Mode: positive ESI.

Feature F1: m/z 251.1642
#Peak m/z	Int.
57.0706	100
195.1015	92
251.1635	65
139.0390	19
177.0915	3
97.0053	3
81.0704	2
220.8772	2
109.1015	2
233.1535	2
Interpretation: Tentatively 3,5-Di-Tert-Butyl-4-Hydroxybenzoic Acid, CC(C)(C)c1cc(C(=O)O)cc(C(C)(C)C)c1O (C15H22O3, [M+H]+). Class: Benzene and substituted derivatives. Estimated probability 0.70. tR 9.3 min.
Peaks:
57.0706: C4H9+ (loss of C11H14O3)
139.0390: C7H7O3+ (loss of C8H16)
195.1015: C11H15O3+ (loss of C4H8)
251.1635: precursor
Possible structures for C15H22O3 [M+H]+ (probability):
3,5-Di-Tert-Butyl-4-Hydroxybenzoic Acid, CC(C)(C)c1cc(C(=O)O)cc(C(C)(C)C)c1O (0.70)
something else (0.30)

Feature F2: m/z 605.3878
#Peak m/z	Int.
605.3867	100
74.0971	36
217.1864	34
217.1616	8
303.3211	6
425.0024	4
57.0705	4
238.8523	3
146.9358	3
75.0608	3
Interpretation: By mass alone: 74.0971 C4H12N+, 57.0705 C4H9+. tR 9.3 min.

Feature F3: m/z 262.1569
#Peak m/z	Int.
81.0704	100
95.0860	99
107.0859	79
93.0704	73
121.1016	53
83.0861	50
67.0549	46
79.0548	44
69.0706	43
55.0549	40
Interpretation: By mass alone: 121.1016 C9H13+, 107.0859 C8H11+, 95.0860 C7H11+, 93.0704 C7H9+, 83.0861 C6H11+, 81.0704 C6H9+, 79.0548 C6H7+, 69.0706 C5H9+, 67.0549 C5H7+. tR 9.2 min.

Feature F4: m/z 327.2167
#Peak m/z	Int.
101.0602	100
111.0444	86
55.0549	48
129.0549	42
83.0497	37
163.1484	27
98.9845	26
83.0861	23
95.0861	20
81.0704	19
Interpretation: Best ion formula, uncertain: C18H31O5+. A better scan would help confirm this. Estimated probability 0.74. tR 9.2 min.
Peaks:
55.0549: C4H7+
81.0704: C6H9+
83.0497: C5H7O+
83.0861: C6H11+
95.0861: C7H11+
101.0602: C5H9O2+
111.0444: C6H7O2+
129.0549: C6H9O3+ (loss of C12H22O2)
163.1484: C12H19+ (loss of C6H12O5)

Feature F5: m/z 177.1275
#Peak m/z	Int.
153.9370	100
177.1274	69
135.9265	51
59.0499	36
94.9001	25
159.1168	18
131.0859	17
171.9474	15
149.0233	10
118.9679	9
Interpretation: C12H17O+; most likely C12H16O as [M+H]+. No structure assigned. Some main peaks are unassigned, so the spectrum may be mixed. tR 9.0 min.

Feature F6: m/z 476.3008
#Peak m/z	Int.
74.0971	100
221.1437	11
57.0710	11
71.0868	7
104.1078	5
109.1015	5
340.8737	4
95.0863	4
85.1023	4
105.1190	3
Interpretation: Best ion formula, uncertain: C27H42NO6+. A better scan would help confirm this. Estimated probability 0.77. tR 9.1 min.
Peaks:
57.0710: C4H9+
109.1015: C8H13+

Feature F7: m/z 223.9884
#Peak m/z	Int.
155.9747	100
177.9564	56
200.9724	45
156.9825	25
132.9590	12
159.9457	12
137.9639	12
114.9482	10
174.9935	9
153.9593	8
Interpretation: Reads as inorganic or metal-containing ion. Estimated probability 0.80. tR 9.3 min.

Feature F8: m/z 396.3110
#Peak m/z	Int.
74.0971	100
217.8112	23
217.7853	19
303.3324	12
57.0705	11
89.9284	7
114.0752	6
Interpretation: Composition C23H42NO4+; not identified further. A better scan would help confirm this. Estimated probability 0.95. tR 9.1 min.
Peaks:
57.0705: C4H9+
74.0971: C4H12N+

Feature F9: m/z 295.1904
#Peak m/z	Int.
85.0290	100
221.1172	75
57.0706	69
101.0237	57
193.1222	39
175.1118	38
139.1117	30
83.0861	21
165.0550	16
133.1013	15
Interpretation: C17H27O4+; most likely C17H26O4 as [M+H]+. No structure assigned. Estimated probability 0.88. tR 9.1 min.
Peaks:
57.0706: C4H9+
83.0861: C6H11+
85.0290: C4H5O2+
101.0237: C4H5O3+ (loss of C13H22O)
133.1013: C10H13+ (loss of C7H14O4)
139.1117: C9H15O+ (loss of C8H12O3)
165.0550: C9H9O3+ (loss of C8H18O)
175.1118: C12H15O+ (loss of C5H12O3)
193.1222: C12H17O2+ (loss of C5H10O2)
221.1172: C13H17O3+ (loss of C4H10O)

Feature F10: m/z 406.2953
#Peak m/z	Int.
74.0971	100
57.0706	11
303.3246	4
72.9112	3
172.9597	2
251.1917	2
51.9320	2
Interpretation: Best ion formula, uncertain: C24H40NO4+. A better scan would help confirm this. Estimated probability 0.77. tR 9.2 min.
Peaks:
57.0706: C4H9+
74.0971: C4H12N+

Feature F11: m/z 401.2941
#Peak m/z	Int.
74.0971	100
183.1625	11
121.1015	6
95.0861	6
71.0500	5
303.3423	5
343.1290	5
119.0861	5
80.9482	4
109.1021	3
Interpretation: By mass alone: 121.1015 C9H13+, 95.0861 C7H11+, 74.0971 C4H12N+. tR 9.2 min.

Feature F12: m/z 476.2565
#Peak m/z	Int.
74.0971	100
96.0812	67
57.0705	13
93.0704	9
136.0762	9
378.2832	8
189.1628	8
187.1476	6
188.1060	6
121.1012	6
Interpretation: By mass alone: 136.0762 C8H10NO+, 121.1012 C9H13+, 96.0812 C6H10N+, 93.0704 C7H9+, 74.0971 C4H12N+. tR 9.0 min.

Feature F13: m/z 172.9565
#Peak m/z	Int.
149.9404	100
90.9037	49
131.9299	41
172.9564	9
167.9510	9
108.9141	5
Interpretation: Reads as inorganic or metal-containing ion. Estimated probability 0.80. tR 9.1 min.

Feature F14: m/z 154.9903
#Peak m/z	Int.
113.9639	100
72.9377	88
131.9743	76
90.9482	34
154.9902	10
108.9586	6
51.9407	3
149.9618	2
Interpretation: Reads as inorganic or metal-containing ion. Estimated probability 0.80. tR 9.1 min.

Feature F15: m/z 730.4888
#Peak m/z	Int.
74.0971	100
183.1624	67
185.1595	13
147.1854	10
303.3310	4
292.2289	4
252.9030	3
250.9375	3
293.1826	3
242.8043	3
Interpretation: By mass alone: 74.0971 C4H12N+. Candidate ion formulas, none certain: C42H68NO9+ (score 0.44, explains 49%). tR 9.0 min.

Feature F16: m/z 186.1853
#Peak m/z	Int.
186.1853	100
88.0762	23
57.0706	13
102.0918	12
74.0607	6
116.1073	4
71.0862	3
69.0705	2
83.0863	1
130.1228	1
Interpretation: [M+H]+ of C11H23NO; probably undecanamide, CCCCCCCCCCC(N)=O or a near isomer. Class: Fatty Acyls. Estimated probability 0.73. tR 9.2 min.
Peaks:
57.0706: C4H9+ (loss of C7H15NO)
69.0705: C5H9+ (loss of C6H15NO)
71.0862: C5H11+ (loss of C6H13NO)
74.0607: C3H8NO+ (loss of C8H16)
83.0863: C6H11+ (loss of C5H13NO)
88.0762: C4H10NO+ (loss of C7H14)
102.0918: C5H12NO+ (loss of C6H12)
116.1073: C6H14NO+ (loss of C5H10)
130.1228: C7H16NO+ (loss of C4H8)
186.1853: precursor
Possible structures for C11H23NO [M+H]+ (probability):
undecanamide, CCCCCCCCCCC(N)=O (0.73)
something else (0.27)

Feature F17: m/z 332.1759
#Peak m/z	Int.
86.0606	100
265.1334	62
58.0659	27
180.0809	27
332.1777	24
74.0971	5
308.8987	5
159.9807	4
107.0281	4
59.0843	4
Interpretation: By mass alone: 86.0606 C4H8NO+, 74.0971 C4H12N+. tR 9.0 min.

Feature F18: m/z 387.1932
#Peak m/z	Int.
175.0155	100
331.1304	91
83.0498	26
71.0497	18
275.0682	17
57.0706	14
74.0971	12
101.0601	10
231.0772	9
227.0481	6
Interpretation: Best ion formula, uncertain: C21H27N2O5+. Estimated probability 0.75. tR 9.1 min.
Peaks:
57.0706: C4H9+
71.0497: C4H7O+
74.0971: C4H12N+
83.0498: C5H7O+
101.0601: C5H9O2+
231.0772: C12H11N2O3+ (loss of C9H16O2)
331.1304: C17H19N2O5+ (loss of C4H8)

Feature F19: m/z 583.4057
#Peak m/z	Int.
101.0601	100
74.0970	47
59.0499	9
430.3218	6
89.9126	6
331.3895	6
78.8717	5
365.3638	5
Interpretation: By mass alone: 101.0601 C5H9O2+, 74.0970 C4H12N+. tR 9.3 min.

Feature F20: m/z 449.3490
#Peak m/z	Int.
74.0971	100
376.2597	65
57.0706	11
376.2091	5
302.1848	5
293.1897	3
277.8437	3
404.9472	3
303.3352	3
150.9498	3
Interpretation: By mass alone: 74.0971 C4H12N+. Candidate ion formulas, none certain: C25H45N4O3+ (score 0.43, explains 53%). tR 9.0 min.

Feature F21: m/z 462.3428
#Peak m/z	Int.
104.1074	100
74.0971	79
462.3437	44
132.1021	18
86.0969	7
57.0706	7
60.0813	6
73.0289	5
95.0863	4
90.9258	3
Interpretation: [M+H]+ of C24H47NO7; a weak lead is LDGCC 14:0, CCCCCCCCCCCCCC(=O)OCC(O)COC(OCC[N+](C)(C)C)C(=O)[O-] or something close to it. Estimated probability 0.50. tR 9.0 min.
Peaks:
57.0706: C4H9+
60.0813: C3H10N+
73.0289: C3H5O2+
74.0971: C4H12N+
86.0969: C5H12N+
104.1074: C5H14NO+
132.1021: C6H14NO2+
462.3437: precursor
Possible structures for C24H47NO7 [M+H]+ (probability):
LDGCC 14:0, CCCCCCCCCCCCCC(=O)OCC(O)COC(OCC[N+](C)(C)C)C(=O)[O-] (0.25)
something else (0.75)

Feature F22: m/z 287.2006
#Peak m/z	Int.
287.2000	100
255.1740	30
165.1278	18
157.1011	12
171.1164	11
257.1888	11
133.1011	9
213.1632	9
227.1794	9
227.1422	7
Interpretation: Composition C19H27O2+; not identified further. A better scan would help confirm this. Estimated probability 0.98. tR 9.3 min.
Peaks:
133.1011: C10H13+ (loss of C9H14O2)
157.1011: C12H13+ (loss of C7H14O2)
165.1278: C11H17O+ (loss of C8H10O)
171.1164: C13H15+ (loss of C6H12O2)
227.1794: C17H23+ (loss of C2H4O2)
287.2000: precursor

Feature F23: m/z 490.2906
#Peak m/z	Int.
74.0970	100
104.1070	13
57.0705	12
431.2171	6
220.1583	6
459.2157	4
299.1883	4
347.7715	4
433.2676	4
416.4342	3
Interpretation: A weak lead: LPC 14:0, C22H46NO7P, [M+Na]+. Estimated probability 0.57. tR 9.2 min.
Peaks:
57.0705: C4H9+
74.0970: C4H12N+
104.1070: C5H14NO+
431.2171: C19H37NaO7P+ (loss of C3H9N)

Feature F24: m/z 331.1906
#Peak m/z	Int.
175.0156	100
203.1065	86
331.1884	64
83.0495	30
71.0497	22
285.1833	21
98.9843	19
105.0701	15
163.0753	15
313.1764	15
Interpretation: By mass alone: 105.0701 C8H9+, 83.0495 C5H7O+, 71.0497 C4H7O+. tR 9.1 min.

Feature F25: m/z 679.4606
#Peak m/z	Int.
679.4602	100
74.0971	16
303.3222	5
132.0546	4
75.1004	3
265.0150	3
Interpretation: Composition C33H68NaO12+; not identified further. Another ion of the same compound would help confirm this. tR 9.0 min.

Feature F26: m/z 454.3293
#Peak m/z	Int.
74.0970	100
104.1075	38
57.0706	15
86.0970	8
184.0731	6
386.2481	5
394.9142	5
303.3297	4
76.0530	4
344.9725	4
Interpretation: A weak lead: LPC O-14:0, C22H48NO6P, [M+H]+. Estimated probability 0.60. tR 9.4 min.
Peaks:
57.0706: C4H9+
74.0970: C4H12N+
86.0970: C5H12N+
104.1075: C5H14NO+
184.0731: C5H15NO4P+

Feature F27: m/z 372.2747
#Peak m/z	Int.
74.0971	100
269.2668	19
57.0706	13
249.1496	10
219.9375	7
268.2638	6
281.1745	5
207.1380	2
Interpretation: Best ion formula, uncertain: C20H38NO5+. Estimated probability 0.77. tR 9.0 min.
Peaks:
57.0706: C4H9+
74.0971: C4H12N+
268.2638: C17H34NO+ (loss of C3H4O4)

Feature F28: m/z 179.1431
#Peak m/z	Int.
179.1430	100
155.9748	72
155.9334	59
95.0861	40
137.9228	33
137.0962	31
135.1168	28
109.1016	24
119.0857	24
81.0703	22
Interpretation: C12H19O+; most likely C12H18O as [M+H]+. No structure assigned. Estimated probability 0.82. tR 9.3 min.
Peaks:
81.0703: C6H9+ (loss of C6H10O)
95.0861: C7H11+ (loss of C5H8O)
109.1016: C8H13+ (loss of C4H6O)
119.0857: C9H11+ (loss of C3H8O)
135.1168: C10H15+ (loss of C2H4O)
137.0962: C9H13O+ (loss of C3H6)
179.1430: precursor

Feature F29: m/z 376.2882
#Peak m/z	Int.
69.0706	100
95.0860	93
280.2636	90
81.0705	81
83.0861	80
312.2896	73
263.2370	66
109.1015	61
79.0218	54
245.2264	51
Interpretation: Candidate ion formulas, none certain: C20H42NO3S+ (score 0.54, explains 81%). The first would be C20H41NO3S as [M+H]+. Under C20H42NO3S+: fragments: 280.2636 C18H34NO+, 263.2370 C18H31O+, 245.2264 C18H29+, 109.1015 C8H13+, 95.0860 C7H11+, 83.0861 C6H11+, 81.0705 C6H9+, 79.0218 C2H7OS+, 69.0706 C5H9+. tR 9.4 min.

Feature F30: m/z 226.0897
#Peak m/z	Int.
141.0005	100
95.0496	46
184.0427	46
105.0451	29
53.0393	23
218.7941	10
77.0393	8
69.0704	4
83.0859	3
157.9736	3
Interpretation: C11H16NO2S+; most likely C11H15NO2S as [M+H]+. No structure assigned. Class: Benzene and substituted derivatives. Estimated probability 0.90. tR 9.3 min.
Peaks:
53.0393: C4H5+ (loss of C7H11NO2S)
77.0393: C6H5+ (loss of C5H11NO2S)
95.0496: C6H7O+ (loss of C5H9NOS)
141.0005: C6H5O2S+ (loss of C5H11N)
184.0427: C8H10NO2S+ (loss of C3H6)
Possible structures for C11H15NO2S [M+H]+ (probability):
N-pent-4-en-2-ylbenzenesulfonamide, C=CCC(C)NS(=O)(=O)c1ccccc1 (0.19)
something else (0.81)

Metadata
Source given for the study: environmental samples
Mass spectrometer: Q Exactive
Sample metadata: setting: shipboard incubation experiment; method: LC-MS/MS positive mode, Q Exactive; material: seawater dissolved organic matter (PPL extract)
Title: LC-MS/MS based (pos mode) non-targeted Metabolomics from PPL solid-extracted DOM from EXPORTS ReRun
